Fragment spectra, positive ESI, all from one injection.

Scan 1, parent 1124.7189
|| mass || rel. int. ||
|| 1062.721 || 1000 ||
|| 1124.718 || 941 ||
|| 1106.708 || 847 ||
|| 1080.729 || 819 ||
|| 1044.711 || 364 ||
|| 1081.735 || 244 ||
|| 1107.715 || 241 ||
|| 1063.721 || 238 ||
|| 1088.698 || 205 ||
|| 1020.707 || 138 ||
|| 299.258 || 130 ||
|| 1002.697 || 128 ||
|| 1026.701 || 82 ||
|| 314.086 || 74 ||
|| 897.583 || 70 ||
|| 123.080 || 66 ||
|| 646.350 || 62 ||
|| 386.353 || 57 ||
Ion C59H102N3O17+, likely [M+H]+ of C59H101N3O17; structure open. Retention 6.8 min.
Fragment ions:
- m/z 123.080 C8H11O+
- m/z 299.258 C18H35O3+
- m/z 314.086 C13H16NO8+
- m/z 386.353 C25H44N3+
- m/z 1002.697 C56H96N3O12+ (C3H6O5 lost)
- m/z 1026.701 C58H96N3O12+ (CH6O5 lost)
- m/z 1044.711 C58H98N3O13+ (CH4O4 lost)
- m/z 1062.721 C58H100N3O14+ (CH2O3 lost)
- m/z 1080.729 C58H102N3O15+ (CO2 lost)
- m/z 1088.698 C59H98N3O15+ (2 H2O lost)
- m/z 1106.708 C59H100N3O16+ (H2O lost)
- m/z 1124.718 C59H102N3O17+ precursor

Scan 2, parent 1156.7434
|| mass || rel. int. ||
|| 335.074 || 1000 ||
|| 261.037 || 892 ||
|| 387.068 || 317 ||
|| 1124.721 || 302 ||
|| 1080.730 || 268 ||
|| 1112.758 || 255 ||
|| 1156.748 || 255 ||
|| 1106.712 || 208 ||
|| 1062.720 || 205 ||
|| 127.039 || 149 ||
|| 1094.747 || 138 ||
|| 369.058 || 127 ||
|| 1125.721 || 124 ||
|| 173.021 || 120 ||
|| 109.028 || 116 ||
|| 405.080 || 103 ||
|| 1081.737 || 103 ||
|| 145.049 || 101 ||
Ion C60H106N3O18+, likely [M+H]+ of C60H105N3O18; structure open. Retention 6.7 min.
Fragment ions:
- m/z 109.028 C6H5O2+
- m/z 127.039 C6H7O3+
- m/z 145.049 C6H9O4+
- m/z 261.037 C11H7N3O5+•
- m/z 405.080 C17H15N3O9+•
- m/z 1062.720 C58H100N3O14+ (C2H6O4 lost)
- m/z 1080.730 C58H102N3O15+ (C2H4O3 lost)
- m/z 1094.747 C59H104N3O15+ (CH2O3 lost)
- m/z 1106.712 C59H100N3O16+ (CH6O2 lost)
- m/z 1112.758 C59H106N3O16+ (CO2 lost)
- m/z 1124.721 C59H102N3O17+ (CH4O lost)
- m/z 1156.748 C60H106N3O18+ precursor

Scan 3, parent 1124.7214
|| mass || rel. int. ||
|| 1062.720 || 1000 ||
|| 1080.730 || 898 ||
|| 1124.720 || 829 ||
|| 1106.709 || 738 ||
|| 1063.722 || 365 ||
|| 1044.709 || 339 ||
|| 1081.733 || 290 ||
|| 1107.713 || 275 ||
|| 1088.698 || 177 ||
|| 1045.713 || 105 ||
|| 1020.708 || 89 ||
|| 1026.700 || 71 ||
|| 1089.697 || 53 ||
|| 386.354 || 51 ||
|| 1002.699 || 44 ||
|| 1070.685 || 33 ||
Ion C59H102N3O17+, likely [M+H]+ of C59H101N3O17; structure open. Retention 6.7 min.
Fragment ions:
- m/z 386.354 C25H44N3+
- m/z 1002.699 C56H96N3O12+ (C3H6O5 lost)
- m/z 1020.708 C56H98N3O13+ (C3H4O4 lost)
- m/z 1026.700 C58H96N3O12+ (CH6O5 lost)
- m/z 1044.709 C58H98N3O13+ (CH4O4 lost)
- m/z 1062.720 C58H100N3O14+ (CH2O3 lost)
- m/z 1080.730 C58H102N3O15+ (CO2 lost)
- m/z 1088.698 C59H98N3O15+ (2 H2O lost)
- m/z 1106.709 C59H100N3O16+ (H2O lost)
- m/z 1124.720 C59H102N3O17+ precursor

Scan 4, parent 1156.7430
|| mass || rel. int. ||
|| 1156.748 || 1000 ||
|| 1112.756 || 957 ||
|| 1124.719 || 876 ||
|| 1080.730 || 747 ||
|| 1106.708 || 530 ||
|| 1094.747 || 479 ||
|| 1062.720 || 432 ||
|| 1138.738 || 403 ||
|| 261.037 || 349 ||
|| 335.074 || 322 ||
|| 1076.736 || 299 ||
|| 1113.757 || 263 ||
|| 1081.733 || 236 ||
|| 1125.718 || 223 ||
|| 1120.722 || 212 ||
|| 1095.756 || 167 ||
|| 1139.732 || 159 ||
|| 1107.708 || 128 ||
Tentative composition C60H106N3O18+. Retention 6.6 min.
Fragment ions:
- m/z 261.037 C11H7N3O5+•
- m/z 1062.720 C58H100N3O14+ (C2H6O4 lost)
- m/z 1076.736 C59H102N3O14+ (CH4O4 lost)
- m/z 1080.730 C58H102N3O15+ (C2H4O3 lost)
- m/z 1094.747 C59H104N3O15+ (CH2O3 lost)
- m/z 1095.756 C59H105N3O15+•
- m/z 1106.708 C59H100N3O16+ (CH6O2 lost)
- m/z 1112.756 C59H106N3O16+ (CO2 lost)
- m/z 1120.722 C60H102N3O16+ (2 H2O lost)
- m/z 1124.719 C59H102N3O17+ (CH4O lost)
- m/z 1138.738 C60H104N3O17+ (H2O lost)
- m/z 1156.748 C60H106N3O18+ precursor

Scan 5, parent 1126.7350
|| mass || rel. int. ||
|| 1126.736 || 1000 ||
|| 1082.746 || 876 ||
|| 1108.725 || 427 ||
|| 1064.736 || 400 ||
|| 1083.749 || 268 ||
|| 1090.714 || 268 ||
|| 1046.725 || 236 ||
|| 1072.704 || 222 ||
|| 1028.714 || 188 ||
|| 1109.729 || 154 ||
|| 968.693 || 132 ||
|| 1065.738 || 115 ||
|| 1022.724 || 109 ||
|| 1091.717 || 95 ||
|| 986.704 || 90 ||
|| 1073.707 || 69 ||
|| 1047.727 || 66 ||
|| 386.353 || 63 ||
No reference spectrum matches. No formula scored well. Losses from the precursor: H2O to 1108.725, 2 H2O to 1090.714, CO2 to 1082.746, 3 H2O to 1072.704. Retention 6.5 min.

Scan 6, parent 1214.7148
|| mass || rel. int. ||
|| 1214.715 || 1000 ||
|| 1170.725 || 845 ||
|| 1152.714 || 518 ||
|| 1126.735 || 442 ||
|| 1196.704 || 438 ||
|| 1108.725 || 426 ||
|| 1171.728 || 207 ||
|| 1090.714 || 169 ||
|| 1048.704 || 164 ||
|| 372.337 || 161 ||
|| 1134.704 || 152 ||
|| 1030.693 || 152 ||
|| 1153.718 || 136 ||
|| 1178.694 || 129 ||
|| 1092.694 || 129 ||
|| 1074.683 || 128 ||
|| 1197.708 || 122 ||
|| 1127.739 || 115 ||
[M+H]+ of C61H103N3O21; a weak lead is Malonylniphimycin, CNC(=N)NCCCC=CCCCC(C)CC(C)C1OC(=O)C(C)C(O)C=CC(C)C(O)CC(O)C(C)C(O)CCC(C)C(O)CC2(O)OC(CC(OC(=O)CC(=O)O)CC(O)CC(O)CC(O)C=CC=CC1C)CC(OC(=O)CC(=O)O)C2O or something close to it. Class: Carboxylic acids and derivatives. Retention 6.6 min.
Structure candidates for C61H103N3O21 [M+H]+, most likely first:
- Malonylniphimycin, CNC(=N)NCCCC=CCCCC(C)CC(C)C1OC(=O)C(C)C(O)C=CC(C)C(O)CC(O)C(C)C(O)CCC(C)C(O)CC2(O)OC(CC(OC(=O)CC(=O)O)CC(O)CC(O)CC(O)C=CC=CC1C)CC(OC(=O)CC(=O)O)C2O 18%
- other 82%
Fragment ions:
- m/z 372.337 C24H42N3+
- m/z 1030.693 C57H96N3O13+ (C4H8O8 lost)
- m/z 1048.704 C57H98N3O14+ (C4H6O7 lost)
- m/z 1074.683 C58H96N3O15+ (C3H8O6 lost)
- m/z 1090.714 C59H100N3O15+ (C2H4O6 lost)
- m/z 1092.694 C58H98N3O16+ (C3H6O5 lost)
- m/z 1108.725 C59H102N3O16+ (C2H2O5 lost)
- m/z 1126.735 C59H104N3O17+ (C2O4 lost)
- m/z 1134.704 C60H100N3O17+ (CH4O4 lost)
- m/z 1152.714 C60H102N3O18+ (CH2O3 lost)
- m/z 1170.725 C60H104N3O19+ (CO2 lost)
- m/z 1178.694 C61H100N3O19+ (2 H2O lost)
- m/z 1196.704 C61H102N3O20+ (H2O lost)
- m/z 1214.715 C61H104N3O21+ precursor

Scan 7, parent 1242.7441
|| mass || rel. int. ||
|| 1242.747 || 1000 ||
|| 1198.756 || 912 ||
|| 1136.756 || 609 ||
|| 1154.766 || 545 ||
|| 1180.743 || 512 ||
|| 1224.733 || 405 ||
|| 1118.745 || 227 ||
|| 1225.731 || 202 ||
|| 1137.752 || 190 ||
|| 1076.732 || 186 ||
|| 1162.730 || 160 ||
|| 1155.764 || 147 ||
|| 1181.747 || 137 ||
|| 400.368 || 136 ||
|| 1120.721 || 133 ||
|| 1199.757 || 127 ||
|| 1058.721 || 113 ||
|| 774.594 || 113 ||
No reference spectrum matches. No formula scored well. Losses from the precursor: H2O to 1224.733, CO2 to 1198.756. Retention 6.7 min.

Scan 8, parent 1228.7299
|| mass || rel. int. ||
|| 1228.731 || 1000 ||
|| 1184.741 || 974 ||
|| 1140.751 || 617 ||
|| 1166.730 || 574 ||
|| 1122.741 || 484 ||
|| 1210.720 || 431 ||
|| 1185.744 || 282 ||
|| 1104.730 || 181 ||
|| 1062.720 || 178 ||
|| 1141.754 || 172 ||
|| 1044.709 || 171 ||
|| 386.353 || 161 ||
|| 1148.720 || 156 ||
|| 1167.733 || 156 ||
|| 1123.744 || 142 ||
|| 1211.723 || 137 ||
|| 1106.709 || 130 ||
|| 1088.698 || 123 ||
[M+H]+ of C62H105N3O21; a weak lead is Niphimycin E, CNC(=N)NCCCC=CCCCC(C)CC(C)C1OC(=O)C(C)C(O)C=CC(C)C(O)CC(O)C(C)C(O)CCC(C)C(OC(=O)CC(=O)O)CC2(O)OC(CC(OC(=O)CC(=O)O)CC(O)CC(O)C(C)C(O)C=CC=CC1C)CC(O)C2O or something close to it. Class: Carboxylic acids and derivatives. Retention 6.7 min.
Structure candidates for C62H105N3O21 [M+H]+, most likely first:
- 19-O-malonylniphimycin, CNC(=N)NCCCC=CCCCC(C)CC(C)C1OC(=O)C(C)C(O)C=CC(C)C(O)CC(O)C(C)C(O)CCC(C)C(O)CC2(O)OC(CC(OC(=O)CC(=O)O)CC(O)CC(O)C(C)C(O)C=CC=CC1C)CC(OC(=O)CC(=O)O)C2O 16%
- Niphimycin D, CN=C(N)NCCCC=CCCCC(C)CC(C)C1OC(=O)C(C)C(O)C=CC(C)C(O)CC(O)C(C)C(O)CCC(C)C(O)CC2(O)OC(CC(O)CC(OC(=O)CC(=O)O)CC(O)C(C)C(O)C=CC=CC1C)CC(OC(=O)CC(=O)O)C2O 9%
- Niphimycin E, CNC(=N)NCCCC=CCCCC(C)CC(C)C1OC(=O)C(C)C(O)C=CC(C)C(O)CC(O)C(C)C(O)CCC(C)C(OC(=O)CC(=O)O)CC2(O)OC(CC(OC(=O)CC(=O)O)CC(O)CC(O)C(C)C(O)C=CC=CC1C)CC(O)C2O 4%
- CNC(=N)NCCCC=CCCCC(C)CC(C)C1OC(=O)C(C)C(O)C=CC(C)C(O)CC(O)C(C)C(O)CCC(C)C(O)CC2(O)OC(CC(OC(=O)CC(=O)O)CC(O)CC(O)C(C)C(O)C=CC=CC1C)CC(O)C2OC(=O)CC(=O)O 3%
- other 68%
Fragment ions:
- m/z 386.353 C25H44N3+
- m/z 1044.709 C58H98N3O13+ (C4H8O8 lost)
- m/z 1062.720 C58H100N3O14+ (C4H6O7 lost)
- m/z 1088.698 C59H98N3O15+ (C3H8O6 lost)
- m/z 1104.730 C60H102N3O15+ (C2H4O6 lost)
- m/z 1106.709 C59H100N3O16+ (C3H6O5 lost)
- m/z 1122.741 C60H104N3O16+ (C2H2O5 lost)
- m/z 1140.751 C60H106N3O17+ (C2O4 lost)
- m/z 1148.720 C61H102N3O17+ (CH4O4 lost)
- m/z 1166.730 C61H104N3O18+ (CH2O3 lost)
- m/z 1184.741 C61H106N3O19+ (CO2 lost)
- m/z 1210.720 C62H104N3O20+ (H2O lost)
- m/z 1228.731 C62H106N3O21+ precursor

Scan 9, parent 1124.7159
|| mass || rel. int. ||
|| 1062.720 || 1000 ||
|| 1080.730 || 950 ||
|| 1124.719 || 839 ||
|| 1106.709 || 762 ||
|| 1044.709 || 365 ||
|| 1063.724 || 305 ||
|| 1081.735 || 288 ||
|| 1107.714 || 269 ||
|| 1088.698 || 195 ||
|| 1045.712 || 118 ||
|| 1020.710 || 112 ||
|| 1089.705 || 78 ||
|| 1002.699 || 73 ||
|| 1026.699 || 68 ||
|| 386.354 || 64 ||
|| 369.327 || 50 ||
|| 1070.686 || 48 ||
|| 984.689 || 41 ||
Ion C59H102N3O17+, likely [M+H]+ of C59H101N3O17; structure open. Retention 6.8 min.
Fragment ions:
- m/z 369.327 C25H41N2+
- m/z 386.354 C25H44N3+
- m/z 984.689 C56H94N3O11+ (C3H8O6 lost)
- m/z 1002.699 C56H96N3O12+ (C3H6O5 lost)
- m/z 1020.710 C56H98N3O13+ (C3H4O4 lost)
- m/z 1026.699 C58H96N3O12+ (CH6O5 lost)
- m/z 1044.709 C58H98N3O13+ (CH4O4 lost)
- m/z 1062.720 C58H100N3O14+ (CH2O3 lost)
- m/z 1080.730 C58H102N3O15+ (CO2 lost)
- m/z 1088.698 C59H98N3O15+ (2 H2O lost)
- m/z 1106.709 C59H100N3O16+ (H2O lost)
- m/z 1124.719 C59H102N3O17+ precursor

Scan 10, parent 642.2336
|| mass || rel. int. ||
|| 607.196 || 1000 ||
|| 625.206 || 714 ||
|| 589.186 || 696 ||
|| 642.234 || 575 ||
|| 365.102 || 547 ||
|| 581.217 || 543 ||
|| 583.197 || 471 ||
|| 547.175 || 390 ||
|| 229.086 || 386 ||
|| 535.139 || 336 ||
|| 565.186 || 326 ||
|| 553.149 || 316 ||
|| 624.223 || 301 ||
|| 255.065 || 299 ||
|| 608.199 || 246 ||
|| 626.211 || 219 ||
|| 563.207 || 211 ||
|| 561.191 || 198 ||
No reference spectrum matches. Formula candidates: C36H36NO10+, score 0.88. Assuming C36H36NO10+: main product ions: 625.206 C36H33O10+, 624.223 C36H34NO9+, 607.196 C36H31O9+, 589.186 C36H29O8+, 583.197 C34H31O9+, 581.217 C35H33O8+, 565.186 C34H29O8+, 563.207 C35H31O7+, 561.191 C35H29O7+, 553.149 C32H25O9+, 547.175 C34H27O7+, 365.102 C21H17O6+, 255.065 C15H11O4+, 229.086 C14H13O3+. Losses from the precursor: NH3 to 625.206, H2O to 624.223, H2O + NH3 to 607.196. Retention 6.6 min.

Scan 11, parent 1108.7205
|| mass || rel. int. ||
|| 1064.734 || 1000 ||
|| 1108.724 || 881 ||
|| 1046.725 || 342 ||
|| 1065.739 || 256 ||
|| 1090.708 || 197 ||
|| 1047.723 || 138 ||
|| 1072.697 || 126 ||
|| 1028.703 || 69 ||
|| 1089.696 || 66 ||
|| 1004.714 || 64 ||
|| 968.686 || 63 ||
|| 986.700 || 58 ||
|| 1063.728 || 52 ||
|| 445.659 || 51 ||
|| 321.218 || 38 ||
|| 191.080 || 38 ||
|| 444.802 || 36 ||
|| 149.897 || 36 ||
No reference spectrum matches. No formula scored well. Losses from the precursor: H2O to 1090.708, 2 H2O to 1072.697. Retention 6.7 min.

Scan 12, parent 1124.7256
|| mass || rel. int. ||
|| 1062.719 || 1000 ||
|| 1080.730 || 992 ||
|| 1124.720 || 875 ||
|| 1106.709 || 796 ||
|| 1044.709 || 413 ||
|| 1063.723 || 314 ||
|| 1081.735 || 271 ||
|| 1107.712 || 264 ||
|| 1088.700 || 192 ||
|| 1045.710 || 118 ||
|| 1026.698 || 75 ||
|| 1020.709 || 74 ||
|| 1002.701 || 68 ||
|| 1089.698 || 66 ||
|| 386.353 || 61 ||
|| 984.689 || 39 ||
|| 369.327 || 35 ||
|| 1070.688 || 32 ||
Ion C59H102N3O17+, likely [M+H]+ of C59H101N3O17; structure open. Retention 6.7 min.
Fragment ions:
- m/z 386.353 C25H44N3+
- m/z 1002.701 C56H96N3O12+ (C3H6O5 lost)
- m/z 1020.709 C56H98N3O13+ (C3H4O4 lost)
- m/z 1026.698 C58H96N3O12+ (CH6O5 lost)
- m/z 1044.709 C58H98N3O13+ (CH4O4 lost)
- m/z 1062.719 C58H100N3O14+ (CH2O3 lost)
- m/z 1080.730 C58H102N3O15+ (CO2 lost)
- m/z 1088.700 C59H98N3O15+ (2 H2O lost)
- m/z 1106.709 C59H100N3O16+ (H2O lost)
- m/z 1124.720 C59H102N3O17+ precursor

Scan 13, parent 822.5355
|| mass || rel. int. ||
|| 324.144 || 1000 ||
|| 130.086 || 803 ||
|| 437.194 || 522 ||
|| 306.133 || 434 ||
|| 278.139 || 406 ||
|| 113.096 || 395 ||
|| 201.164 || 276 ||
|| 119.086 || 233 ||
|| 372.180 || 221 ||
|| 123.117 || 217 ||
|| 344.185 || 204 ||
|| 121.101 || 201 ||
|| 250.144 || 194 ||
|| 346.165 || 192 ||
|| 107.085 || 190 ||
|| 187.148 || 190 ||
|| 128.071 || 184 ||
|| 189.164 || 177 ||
Tentative composition C45H76NO12+. Retention 6.6 min.
Structure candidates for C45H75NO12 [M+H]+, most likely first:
- Meridamycin, CCC1=CCC(C(C)=CC(C)C(C)O)OC(=O)C2CCCCN2C(=O)C(=O)C2(O)OC(CCC2C)CC(O)C(C)C(O)CC(O)CC(O)C(C)=CC(C)CC(C)C1O 15%
- other 85%
Fragment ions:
- m/z 107.085 C8H11+
- m/z 113.096 C7H13O+
- m/z 119.086 C9H11+
- m/z 121.101 C9H13+
- m/z 123.117 C9H15+
- m/z 128.071 C6H10NO2+
- m/z 130.086 C6H12NO2+
- m/z 187.148 C14H19+
- m/z 189.164 C14H21+
- m/z 201.164 C15H21+
- m/z 250.144 C14H20NO3+
- m/z 278.139 C15H20NO4+
- m/z 306.133 C16H20NO5+
- m/z 324.144 C16H22NO6+
- m/z 344.185 C20H26NO4+
- m/z 346.165 C19H24NO5+
- m/z 372.180 C21H26NO5+

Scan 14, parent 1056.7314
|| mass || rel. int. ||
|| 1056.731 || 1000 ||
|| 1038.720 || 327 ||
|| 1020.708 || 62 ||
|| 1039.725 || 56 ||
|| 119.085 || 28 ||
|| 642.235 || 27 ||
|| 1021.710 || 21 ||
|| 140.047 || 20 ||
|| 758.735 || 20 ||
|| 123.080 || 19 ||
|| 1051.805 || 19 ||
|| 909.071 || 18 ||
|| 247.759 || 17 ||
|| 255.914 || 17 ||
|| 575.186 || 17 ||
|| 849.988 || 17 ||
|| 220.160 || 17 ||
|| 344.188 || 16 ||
Ion C56H102N3O15+, likely [M+H]+ of C56H101N3O15; structure open. Retention 6.6 min.
Structure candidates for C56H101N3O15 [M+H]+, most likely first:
- Amycin B, CNC(=N)NCCCC=CCCCC(C)CC(C)C1OC(=O)C(C)C(O)C=CC(C)C(O)CC(O)C(C)C(O)CCC(C)C(O)CC2(O)OC(CC(O)CC(O)CC(O)C(C)C(O)C=CC=CC1C)CC(O)C2O 17%
- CN=C(N)NCCCC=CCCCC(C)CC(C)C1OC(=O)C(C)C(O)C=CC(C)C(O)C(C)C(O)C(C)C(O)CCCC(O)CC2(O)OC(CC(O)CC(O)CC(O)C(C)C(O)C=CC=CC1C)CC(O)C2O 4%
- other 79%
Fragment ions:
- m/z 119.085 C9H11+
- m/z 123.080 C8H11O+
- m/z 758.735 C45H96N3O5+
- m/z 1020.708 C56H98N3O13+ (2 H2O lost)
- m/z 1038.720 C56H100N3O14+ (H2O lost)
- m/z 1056.731 C56H102N3O15+ precursor

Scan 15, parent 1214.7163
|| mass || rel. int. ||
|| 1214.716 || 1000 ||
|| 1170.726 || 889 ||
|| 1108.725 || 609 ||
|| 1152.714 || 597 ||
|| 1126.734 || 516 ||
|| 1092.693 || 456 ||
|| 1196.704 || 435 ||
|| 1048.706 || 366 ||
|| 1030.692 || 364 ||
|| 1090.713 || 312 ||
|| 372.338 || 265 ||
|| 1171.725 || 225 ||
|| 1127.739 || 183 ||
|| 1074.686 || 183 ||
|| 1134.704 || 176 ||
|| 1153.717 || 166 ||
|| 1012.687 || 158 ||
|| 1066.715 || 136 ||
[M+H]+ of C61H103N3O21; a weak lead is Malonylniphimycin, CNC(=N)NCCCC=CCCCC(C)CC(C)C1OC(=O)C(C)C(O)C=CC(C)C(O)CC(O)C(C)C(O)CCC(C)C(O)CC2(O)OC(CC(OC(=O)CC(=O)O)CC(O)CC(O)CC(O)C=CC=CC1C)CC(OC(=O)CC(=O)O)C2O or something close to it. Class: Carboxylic acids and derivatives. Retention 6.8 min.
Structure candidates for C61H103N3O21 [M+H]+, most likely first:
- Malonylniphimycin, CNC(=N)NCCCC=CCCCC(C)CC(C)C1OC(=O)C(C)C(O)C=CC(C)C(O)CC(O)C(C)C(O)CCC(C)C(O)CC2(O)OC(CC(OC(=O)CC(=O)O)CC(O)CC(O)CC(O)C=CC=CC1C)CC(OC(=O)CC(=O)O)C2O 18%
- other 82%
Fragment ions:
- m/z 372.338 C24H42N3+
- m/z 1012.687 C50H98N3O17+
- m/z 1048.706 C57H98N3O14+ (C4H6O7 lost)
- m/z 1066.715 C57H100N3O15+ (C4H4O6 lost)
- m/z 1090.713 C59H100N3O15+ (C2H4O6 lost)
- m/z 1092.693 C58H98N3O16+ (C3H6O5 lost)
- m/z 1108.725 C59H102N3O16+ (C2H2O5 lost)
- m/z 1126.734 C59H104N3O17+ (C2O4 lost)
- m/z 1134.704 C60H100N3O17+ (CH4O4 lost)
- m/z 1152.714 C60H102N3O18+ (CH2O3 lost)
- m/z 1170.726 C60H104N3O19+ (CO2 lost)
- m/z 1196.704 C61H102N3O20+ (H2O lost)
- m/z 1214.716 C61H104N3O21+ precursor

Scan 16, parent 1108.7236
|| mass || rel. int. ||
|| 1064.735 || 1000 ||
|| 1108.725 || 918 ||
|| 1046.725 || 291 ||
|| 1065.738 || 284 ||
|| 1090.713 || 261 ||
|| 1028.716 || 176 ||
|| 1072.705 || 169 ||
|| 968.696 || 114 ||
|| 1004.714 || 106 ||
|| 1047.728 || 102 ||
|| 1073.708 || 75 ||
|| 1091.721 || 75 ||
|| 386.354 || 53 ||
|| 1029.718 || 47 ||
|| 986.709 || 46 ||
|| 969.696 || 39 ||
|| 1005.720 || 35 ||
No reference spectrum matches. No formula scored well. Losses from the precursor: H2O to 1090.713, 2 H2O to 1072.705, CO2 to 1064.735. Retention 6.7 min.

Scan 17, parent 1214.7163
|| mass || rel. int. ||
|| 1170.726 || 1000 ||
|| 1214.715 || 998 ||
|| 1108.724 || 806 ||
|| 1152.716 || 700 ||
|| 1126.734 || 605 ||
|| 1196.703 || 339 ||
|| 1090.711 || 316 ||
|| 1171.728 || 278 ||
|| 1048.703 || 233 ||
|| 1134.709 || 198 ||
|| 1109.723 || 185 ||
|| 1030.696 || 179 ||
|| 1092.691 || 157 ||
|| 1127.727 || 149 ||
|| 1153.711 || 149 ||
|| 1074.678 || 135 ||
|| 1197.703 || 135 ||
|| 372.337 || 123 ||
[M+H]+ of C61H103N3O21; a weak lead is Malonylniphimycin, CNC(=N)NCCCC=CCCCC(C)CC(C)C1OC(=O)C(C)C(O)C=CC(C)C(O)CC(O)C(C)C(O)CCC(C)C(O)CC2(O)OC(CC(OC(=O)CC(=O)O)CC(O)CC(O)CC(O)C=CC=CC1C)CC(OC(=O)CC(=O)O)C2O or something close to it. Class: Carboxylic acids and derivatives. Retention 6.5 min.
Structure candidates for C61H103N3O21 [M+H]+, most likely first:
- Malonylniphimycin, CNC(=N)NCCCC=CCCCC(C)CC(C)C1OC(=O)C(C)C(O)C=CC(C)C(O)CC(O)C(C)C(O)CCC(C)C(O)CC2(O)OC(CC(OC(=O)CC(=O)O)CC(O)CC(O)CC(O)C=CC=CC1C)CC(OC(=O)CC(=O)O)C2O 18%
- other 82%
Fragment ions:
- m/z 372.337 C24H42N3+
- m/z 1048.703 C57H98N3O14+ (C4H6O7 lost)
- m/z 1108.724 C59H102N3O16+ (C2H2O5 lost)
- m/z 1109.723 C60H103NO17+•
- m/z 1126.734 C59H104N3O17+ (C2O4 lost)
- m/z 1152.716 C60H102N3O18+ (CH2O3 lost)
- m/z 1170.726 C60H104N3O19+ (CO2 lost)
- m/z 1196.703 C61H102N3O20+ (H2O lost)
- m/z 1214.715 C61H104N3O21+ precursor

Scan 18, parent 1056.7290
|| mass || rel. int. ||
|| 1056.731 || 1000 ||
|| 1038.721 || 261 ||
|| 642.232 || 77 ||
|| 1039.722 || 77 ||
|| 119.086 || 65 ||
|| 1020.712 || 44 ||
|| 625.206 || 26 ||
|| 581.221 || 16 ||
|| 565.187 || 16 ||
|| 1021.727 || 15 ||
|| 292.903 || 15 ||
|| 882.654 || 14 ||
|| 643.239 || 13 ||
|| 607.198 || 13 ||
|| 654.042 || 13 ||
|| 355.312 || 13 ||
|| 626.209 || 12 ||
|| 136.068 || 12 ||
Tentative composition C56H102N3O15+. Retention 6.6 min.
Structure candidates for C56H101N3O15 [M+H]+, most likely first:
- Amycin B, CNC(=N)NCCCC=CCCCC(C)CC(C)C1OC(=O)C(C)C(O)C=CC(C)C(O)CC(O)C(C)C(O)CCC(C)C(O)CC2(O)OC(CC(O)CC(O)CC(O)C(C)C(O)C=CC=CC1C)CC(O)C2O 37%
- other 63%
Fragment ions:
- m/z 119.086 C9H11+
- m/z 355.312 C24H39N2+
- m/z 1020.712 C56H98N3O13+ (2 H2O lost)
- m/z 1038.721 C56H100N3O14+ (H2O lost)
- m/z 1056.731 C56H102N3O15+ precursor

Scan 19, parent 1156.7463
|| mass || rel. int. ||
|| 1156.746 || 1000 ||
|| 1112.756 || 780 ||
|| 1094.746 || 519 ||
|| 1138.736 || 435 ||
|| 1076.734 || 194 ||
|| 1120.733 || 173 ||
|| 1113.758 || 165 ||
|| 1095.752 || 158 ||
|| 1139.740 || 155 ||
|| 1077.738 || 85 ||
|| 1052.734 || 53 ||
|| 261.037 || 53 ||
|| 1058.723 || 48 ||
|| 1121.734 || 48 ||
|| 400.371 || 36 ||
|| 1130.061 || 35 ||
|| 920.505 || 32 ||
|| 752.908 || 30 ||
[M+H]+ of C60H105N3O18; a weak lead is N'-Methylniphimycin, CN=C(NC)NCCCC=CCCCC(C)CC(C)C1OC(=O)C(C)C(O)C=CC(C)C(O)CC(O)C(C)C(O)CCC(C)C(O)CC2(O)OC(CC(OC(=O)CC(=O)O)CC(O)CC(O)C(C)C(O)C=CC=CC1C)CC(O)C2O or something close to it. Class: Macrolides and analogues. Retention 6.6 min.
Structure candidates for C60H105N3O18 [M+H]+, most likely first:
- 17-O-methylniphimycin, CN=C(N)NCCCC=CCCCC(C)CC(C)C1OC(=O)C(C)C(O)C=CC(C)C(O)CC(O)C(C)C(O)CCC(C)C(O)CC2(OC)OC(CC(OC(=O)CC(=O)O)CC(O)CC(O)C(C)C(O)C=CC=CC1C)CC(O)C2O 19%
- N'-Methylniphimycin, CN=C(NC)NCCCC=CCCCC(C)CC(C)C1OC(=O)C(C)C(O)C=CC(C)C(O)CC(O)C(C)C(O)CCC(C)C(O)CC2(O)OC(CC(OC(=O)CC(=O)O)CC(O)CC(O)C(C)C(O)C=CC=CC1C)CC(O)C2O 16%
- other 65%
Fragment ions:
- m/z 1052.734 C57H102N3O14+ (C3H4O4 lost)
- m/z 1076.734 C59H102N3O14+ (CH4O4 lost)
- m/z 1094.746 C59H104N3O15+ (CH2O3 lost)
- m/z 1112.756 C59H106N3O16+ (CO2 lost)
- m/z 1138.736 C60H104N3O17+ (H2O lost)
- m/z 1156.746 C60H106N3O18+ precursor

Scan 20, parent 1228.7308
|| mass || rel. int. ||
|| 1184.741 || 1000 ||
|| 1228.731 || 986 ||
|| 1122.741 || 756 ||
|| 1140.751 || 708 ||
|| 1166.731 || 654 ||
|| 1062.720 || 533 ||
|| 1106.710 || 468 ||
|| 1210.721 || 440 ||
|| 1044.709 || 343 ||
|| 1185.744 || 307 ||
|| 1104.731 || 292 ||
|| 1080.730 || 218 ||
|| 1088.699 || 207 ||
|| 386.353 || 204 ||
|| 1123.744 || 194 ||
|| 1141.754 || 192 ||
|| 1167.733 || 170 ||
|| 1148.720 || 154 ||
[M+H]+ of C62H105N3O21; a weak lead is Niphimycin E, CNC(=N)NCCCC=CCCCC(C)CC(C)C1OC(=O)C(C)C(O)C=CC(C)C(O)CC(O)C(C)C(O)CCC(C)C(OC(=O)CC(=O)O)CC2(O)OC(CC(OC(=O)CC(=O)O)CC(O)CC(O)C(C)C(O)C=CC=CC1C)CC(O)C2O or something close to it. Class: Carboxylic acids and derivatives. Retention 6.8 min.
Structure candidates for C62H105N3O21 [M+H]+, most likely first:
- 19-O-malonylniphimycin, CNC(=N)NCCCC=CCCCC(C)CC(C)C1OC(=O)C(C)C(O)C=CC(C)C(O)CC(O)C(C)C(O)CCC(C)C(O)CC2(O)OC(CC(OC(=O)CC(=O)O)CC(O)CC(O)C(C)C(O)C=CC=CC1C)CC(OC(=O)CC(=O)O)C2O 16%
- Niphimycin D, CN=C(N)NCCCC=CCCCC(C)CC(C)C1OC(=O)C(C)C(O)C=CC(C)C(O)CC(O)C(C)C(O)CCC(C)C(O)CC2(O)OC(CC(O)CC(OC(=O)CC(=O)O)CC(O)C(C)C(O)C=CC=CC1C)CC(OC(=O)CC(=O)O)C2O 9%
- Niphimycin E, CNC(=N)NCCCC=CCCCC(C)CC(C)C1OC(=O)C(C)C(O)C=CC(C)C(O)CC(O)C(C)C(O)CCC(C)C(OC(=O)CC(=O)O)CC2(O)OC(CC(OC(=O)CC(=O)O)CC(O)CC(O)C(C)C(O)C=CC=CC1C)CC(O)C2O 4%
- CNC(=N)NCCCC=CCCCC(C)CC(C)C1OC(=O)C(C)C(O)C=CC(C)C(O)CC(O)C(C)C(O)CCC(C)C(O)CC2(O)OC(CC(OC(=O)CC(=O)O)CC(O)CC(O)C(C)C(O)C=CC=CC1C)CC(O)C2OC(=O)CC(=O)O 3%
- other 68%
Fragment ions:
- m/z 386.353 C25H44N3+
- m/z 1044.709 C58H98N3O13+ (C4H8O8 lost)
- m/z 1062.720 C58H100N3O14+ (C4H6O7 lost)
- m/z 1080.730 C58H102N3O15+ (C4H4O6 lost)
- m/z 1088.699 C59H98N3O15+ (C3H8O6 lost)
- m/z 1104.731 C60H102N3O15+ (C2H4O6 lost)
- m/z 1106.710 C59H100N3O16+ (C3H6O5 lost)
- m/z 1122.741 C60H104N3O16+ (C2H2O5 lost)
- m/z 1140.751 C60H106N3O17+ (C2O4 lost)
- m/z 1148.720 C61H102N3O17+ (CH4O4 lost)
- m/z 1166.731 C61H104N3O18+ (CH2O3 lost)
- m/z 1184.741 C61H106N3O19+ (CO2 lost)
- m/z 1210.721 C62H104N3O20+ (H2O lost)
- m/z 1228.731 C62H106N3O21+ precursor

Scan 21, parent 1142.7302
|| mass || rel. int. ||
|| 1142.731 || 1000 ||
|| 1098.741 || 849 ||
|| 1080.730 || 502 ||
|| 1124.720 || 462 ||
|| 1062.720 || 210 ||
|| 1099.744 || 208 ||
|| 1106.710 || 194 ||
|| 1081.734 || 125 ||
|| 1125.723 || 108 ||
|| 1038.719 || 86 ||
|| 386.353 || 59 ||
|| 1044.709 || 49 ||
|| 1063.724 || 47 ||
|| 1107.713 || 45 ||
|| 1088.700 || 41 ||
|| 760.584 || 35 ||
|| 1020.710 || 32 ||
[M+H]+ of C59H103N3O18; a weak lead is Niphimycin, CNC(=N)NCCCC=CCCCC(C)CC(C)C1OC(=O)C(C)C(O)C=CC(C)C(O)CC(O)C(C)C(O)CCC(C)C(O)CC2(O)OC(CC(OC(=O)CC(=O)O)CC(O)CC(O)C(C)C(O)C=CC=CC1C)CC(O)C2O or something close to it. Class: Macrolides and analogues. Retention 6.6 min.
Structure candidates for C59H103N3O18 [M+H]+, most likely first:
- Niphimycin, CNC(=N)NCCCC=CCCCC(C)CC(C)C1OC(=O)C(C)C(O)C=CC(C)C(O)CC(O)C(C)C(O)CCC(C)C(O)CC2(O)OC(CC(OC(=O)CC(=O)O)CC(O)CC(O)C(C)C(O)C=CC=CC1C)CC(O)C2O 25%
- Scopafungin, CC(CCCC=CCCCN(C)C(=N)N)CC(C)C1OC(=O)C(C)C(O)C=CC(C)C(O)C(C)C(O)C(C)C(O)CCCC(O)CC2(O)OC(CC(OC(=O)CC(=O)O)CC(O)CC(O)C(C)C(O)C=CC=CC1C)CC(O)C2O 21%
- niphimycin C, CN=C(N)NCCCC=CCCCC(C)CC(C)C1OC(=O)C(C)C(O)C=CC(C)C(O)CC(O)C(C)C(O)CCC(C)C(O)CC2(O)OC(CC(O)CC(OC(=O)CC(=O)O)CC(O)C(C)C(O)C=CC=CC1C)CC(O)C2O 11%
- other 43%
Fragment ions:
- m/z 386.353 C25H44N3+
- m/z 760.584 C44H78N3O7+
- m/z 1038.719 C56H100N3O14+ (C3H4O4 lost)
- m/z 1044.709 C58H98N3O13+ (CH6O5 lost)
- m/z 1062.720 C58H100N3O14+ (CH4O4 lost)
- m/z 1080.730 C58H102N3O15+ (CH2O3 lost)
- m/z 1088.700 C59H98N3O15+ (3 H2O lost)
- m/z 1098.741 C58H104N3O16+ (CO2 lost)
- m/z 1106.710 C59H100N3O16+ (2 H2O lost)
- m/z 1124.720 C59H102N3O17+ (H2O lost)
- m/z 1142.731 C59H104N3O18+ precursor

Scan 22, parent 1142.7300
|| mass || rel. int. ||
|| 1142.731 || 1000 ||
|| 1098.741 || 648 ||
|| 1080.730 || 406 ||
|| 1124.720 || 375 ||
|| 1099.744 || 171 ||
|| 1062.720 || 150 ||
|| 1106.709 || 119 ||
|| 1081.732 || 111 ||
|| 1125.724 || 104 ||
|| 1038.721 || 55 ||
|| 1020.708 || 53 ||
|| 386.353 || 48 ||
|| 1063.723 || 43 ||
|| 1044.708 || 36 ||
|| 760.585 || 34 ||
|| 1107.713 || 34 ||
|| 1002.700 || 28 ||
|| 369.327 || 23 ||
[M+H]+ of C59H103N3O18; a weak lead is Niphimycin, CNC(=N)NCCCC=CCCCC(C)CC(C)C1OC(=O)C(C)C(O)C=CC(C)C(O)CC(O)C(C)C(O)CCC(C)C(O)CC2(O)OC(CC(OC(=O)CC(=O)O)CC(O)CC(O)C(C)C(O)C=CC=CC1C)CC(O)C2O or something close to it. Class: Macrolides and analogues. Retention 6.7 min.
Structure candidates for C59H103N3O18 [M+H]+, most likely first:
- Niphimycin, CNC(=N)NCCCC=CCCCC(C)CC(C)C1OC(=O)C(C)C(O)C=CC(C)C(O)CC(O)C(C)C(O)CCC(C)C(O)CC2(O)OC(CC(OC(=O)CC(=O)O)CC(O)CC(O)C(C)C(O)C=CC=CC1C)CC(O)C2O 25%
- Scopafungin, CC(CCCC=CCCCN(C)C(=N)N)CC(C)C1OC(=O)C(C)C(O)C=CC(C)C(O)C(C)C(O)C(C)C(O)CCCC(O)CC2(O)OC(CC(OC(=O)CC(=O)O)CC(O)CC(O)C(C)C(O)C=CC=CC1C)CC(O)C2O 21%
- niphimycin C, CN=C(N)NCCCC=CCCCC(C)CC(C)C1OC(=O)C(C)C(O)C=CC(C)C(O)CC(O)C(C)C(O)CCC(C)C(O)CC2(O)OC(CC(O)CC(OC(=O)CC(=O)O)CC(O)C(C)C(O)C=CC=CC1C)CC(O)C2O 11%
- other 43%
Fragment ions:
- m/z 386.353 C25H44N3+
- m/z 760.585 C44H78N3O7+
- m/z 1002.700 C56H96N3O12+ (C3H8O6 lost)
- m/z 1020.708 C56H98N3O13+ (C3H6O5 lost)
- m/z 1038.721 C56H100N3O14+ (C3H4O4 lost)
- m/z 1044.708 C58H98N3O13+ (CH6O5 lost)
- m/z 1062.720 C58H100N3O14+ (CH4O4 lost)
- m/z 1080.730 C58H102N3O15+ (CH2O3 lost)
- m/z 1098.741 C58H104N3O16+ (CO2 lost)
- m/z 1106.709 C59H100N3O16+ (2 H2O lost)
- m/z 1124.720 C59H102N3O17+ (H2O lost)
- m/z 1142.731 C59H104N3O18+ precursor

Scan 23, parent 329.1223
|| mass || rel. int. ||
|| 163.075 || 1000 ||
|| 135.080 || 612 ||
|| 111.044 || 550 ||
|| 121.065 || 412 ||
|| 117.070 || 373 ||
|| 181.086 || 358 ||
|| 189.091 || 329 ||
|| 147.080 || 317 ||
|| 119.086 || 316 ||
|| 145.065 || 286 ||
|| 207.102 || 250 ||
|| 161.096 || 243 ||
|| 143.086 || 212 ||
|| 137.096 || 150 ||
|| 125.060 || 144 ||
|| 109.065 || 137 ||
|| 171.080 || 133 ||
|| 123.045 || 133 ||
Ion C15H21O8+, likely [M+H]+ of C15H20O8; structure open. Retention 6.7 min.
Fragment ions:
- m/z 109.065 C7H9O+
- m/z 111.044 C6H7O2+
- m/z 117.070 C9H9+
- m/z 119.086 C9H11+
- m/z 121.065 C8H9O+
- m/z 123.045 C7H7O2+
- m/z 125.060 C7H9O2+
- m/z 135.080 C9H11O+ (C6H10O7 lost)
- m/z 137.096 C9H13O+ (C6H8O7 lost)
- m/z 143.086 C11H11+ (C4H10O8 lost)
- m/z 145.065 C10H9O+ (C5H12O7 lost)
- m/z 147.080 C10H11O+ (C5H10O7 lost)
- m/z 161.096 C11H13O+ (C4H8O7 lost)
- m/z 163.075 C10H11O2+ (C5H10O6 lost)
- m/z 171.080 C12H11O+ (C3H10O7 lost)
- m/z 181.086 C10H13O3+ (C5H8O5 lost)
- m/z 189.091 C12H13O2+ (C3H8O6 lost)
- m/z 207.102 C12H15O3+ (C3H6O5 lost)

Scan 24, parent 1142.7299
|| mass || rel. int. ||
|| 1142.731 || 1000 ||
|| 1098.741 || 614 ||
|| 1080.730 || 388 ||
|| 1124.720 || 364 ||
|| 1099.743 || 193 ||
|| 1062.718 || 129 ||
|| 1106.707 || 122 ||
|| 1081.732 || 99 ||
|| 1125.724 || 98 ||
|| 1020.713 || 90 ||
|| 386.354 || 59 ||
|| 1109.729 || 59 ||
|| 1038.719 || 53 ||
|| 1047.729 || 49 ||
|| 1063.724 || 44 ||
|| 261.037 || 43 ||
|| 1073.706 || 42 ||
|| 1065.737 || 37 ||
[M+H]+ of C59H103N3O18; a weak lead is Niphimycin, CNC(=N)NCCCC=CCCCC(C)CC(C)C1OC(=O)C(C)C(O)C=CC(C)C(O)CC(O)C(C)C(O)CCC(C)C(O)CC2(O)OC(CC(OC(=O)CC(=O)O)CC(O)CC(O)C(C)C(O)C=CC=CC1C)CC(O)C2O or something close to it. Class: Macrolides and analogues. Retention 6.7 min.
Structure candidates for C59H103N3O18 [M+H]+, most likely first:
- Niphimycin, CNC(=N)NCCCC=CCCCC(C)CC(C)C1OC(=O)C(C)C(O)C=CC(C)C(O)CC(O)C(C)C(O)CCC(C)C(O)CC2(O)OC(CC(OC(=O)CC(=O)O)CC(O)CC(O)C(C)C(O)C=CC=CC1C)CC(O)C2O 25%
- Scopafungin, CC(CCCC=CCCCN(C)C(=N)N)CC(C)C1OC(=O)C(C)C(O)C=CC(C)C(O)C(C)C(O)C(C)C(O)CCCC(O)CC2(O)OC(CC(OC(=O)CC(=O)O)CC(O)CC(O)C(C)C(O)C=CC=CC1C)CC(O)C2O 21%
- niphimycin C, CN=C(N)NCCCC=CCCCC(C)CC(C)C1OC(=O)C(C)C(O)C=CC(C)C(O)CC(O)C(C)C(O)CCC(C)C(O)CC2(O)OC(CC(O)CC(OC(=O)CC(=O)O)CC(O)C(C)C(O)C=CC=CC1C)CC(O)C2O 11%
- other 43%
Fragment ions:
- m/z 386.354 C25H44N3+
- m/z 1038.719 C56H100N3O14+ (C3H4O4 lost)
- m/z 1062.718 C58H100N3O14+ (CH4O4 lost)
- m/z 1073.706 C56H101N2O17+ (C3H3NO lost)
- m/z 1080.730 C58H102N3O15+ (CH2O3 lost)
- m/z 1098.741 C58H104N3O16+ (CO2 lost)
- m/z 1106.707 C59H100N3O16+ (2 H2O lost)
- m/z 1124.720 C59H102N3O17+ (H2O lost)
- m/z 1142.731 C59H104N3O18+ precursor

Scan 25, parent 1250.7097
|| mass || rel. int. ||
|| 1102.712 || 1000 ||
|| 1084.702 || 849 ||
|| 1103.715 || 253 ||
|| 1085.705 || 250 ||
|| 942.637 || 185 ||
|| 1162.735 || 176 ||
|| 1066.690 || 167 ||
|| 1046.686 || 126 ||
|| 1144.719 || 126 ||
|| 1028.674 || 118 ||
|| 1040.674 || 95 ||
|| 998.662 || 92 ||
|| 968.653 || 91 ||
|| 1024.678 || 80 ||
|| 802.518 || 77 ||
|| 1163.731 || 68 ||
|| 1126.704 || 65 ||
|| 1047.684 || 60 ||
Tentative composition C62H105N3NaO21+. Retention 6.8 min.
Fragment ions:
- m/z 1126.704 C61H101NNaO16+ (CH4N2O5 lost)

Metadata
Instrument: Q Exactive
Study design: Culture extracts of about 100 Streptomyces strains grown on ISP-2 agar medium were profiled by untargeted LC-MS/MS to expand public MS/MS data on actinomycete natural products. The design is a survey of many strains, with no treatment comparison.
Run type: pooled QC
Method: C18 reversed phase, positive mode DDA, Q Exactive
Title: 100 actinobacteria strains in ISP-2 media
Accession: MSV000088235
